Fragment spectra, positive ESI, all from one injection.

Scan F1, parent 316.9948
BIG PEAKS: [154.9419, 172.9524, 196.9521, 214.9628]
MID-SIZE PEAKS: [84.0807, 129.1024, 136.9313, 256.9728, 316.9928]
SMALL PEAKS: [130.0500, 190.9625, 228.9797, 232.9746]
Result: Reads as inorganic or metal-containing ion. (p = 0.80). RT = 0.3 min

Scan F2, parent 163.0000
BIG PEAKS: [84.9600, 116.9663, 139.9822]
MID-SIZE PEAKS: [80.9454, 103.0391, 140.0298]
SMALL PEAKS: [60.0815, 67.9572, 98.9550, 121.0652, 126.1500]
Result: Reads as inorganic or metal-containing ion. (p = 0.80). RT = 0.7 min

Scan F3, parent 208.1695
BIG PEAKS: [84.9598, 180.1750 [C12H22N+]]
MID-SIZE PEAKS: [67.0546 [C5H7+], 79.0543 [C6H7+], 81.0701 [C6H9+], 93.0698 [C7H9+], 95.0856 [C7H11+], 107.0857 [C8H11+], 110.0967 [C7H12N+], 121.1011 [C9H13+], 124.1118 [C8H14N+], 125.9862, 143.9971, 149.0600, 184.9692, 203.9386]
SMALL PEAKS: [55.0548 [C4H7+], 96.0812 [C6H10N+], 97.1014 [C7H13+], 102.9705, 138.1277 [C9H16N+], 185.9278]
Result: Ion formula probably C13H22NO+. (p = 0.58). RT = 4.3 min.
Candidates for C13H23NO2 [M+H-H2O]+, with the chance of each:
12-cyanododecanoic acid, N#CCCCCCCCCCCCC(=O)O: 0.12
not listed: 0.88

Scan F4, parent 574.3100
BIG PEAKS: [104.1071 [C5H14NO+], 391.2464 [C21H36NaO5+]]
MID-SIZE PEAKS: [86.0964 [C5H12N+], 515.2356]
SMALL PEAKS: [134.0588, 445.3316]
Result: A weak lead: LPC 18:2;O2, C26H50NO9P, [M+Na]+. (p = 0.79). RT = 4.5 min

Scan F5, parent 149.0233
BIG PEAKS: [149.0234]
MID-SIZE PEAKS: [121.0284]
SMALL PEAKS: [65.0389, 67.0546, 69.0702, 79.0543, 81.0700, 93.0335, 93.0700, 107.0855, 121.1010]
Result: The ion is C8H5O3+. RT = 6.7 min

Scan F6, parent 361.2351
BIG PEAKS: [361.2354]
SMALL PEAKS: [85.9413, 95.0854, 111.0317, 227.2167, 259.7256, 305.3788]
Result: Ion formula probably C20H34NaO4+. Another ion of the same compound would help confirm this. RT = 7.1 min

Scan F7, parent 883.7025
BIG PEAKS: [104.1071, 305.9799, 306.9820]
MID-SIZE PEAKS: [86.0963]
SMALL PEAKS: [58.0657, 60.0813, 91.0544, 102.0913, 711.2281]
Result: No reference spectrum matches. No confident formula. Fragments with one fitting formula: 104.1071 C5H14NO+, 102.0913 C5H12NO+, 86.0963 C5H12N+, 60.0813 C3H10N+. RT = 8.9 min

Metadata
Sample origin: Mus musculus
Instrument: Q Exactive
Preparation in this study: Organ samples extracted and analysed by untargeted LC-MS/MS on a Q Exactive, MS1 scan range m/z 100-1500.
Material: lung
Sex: female
Data set: ABX 3D Mouse Plates 22-28
Tags: 3DMouse
Repository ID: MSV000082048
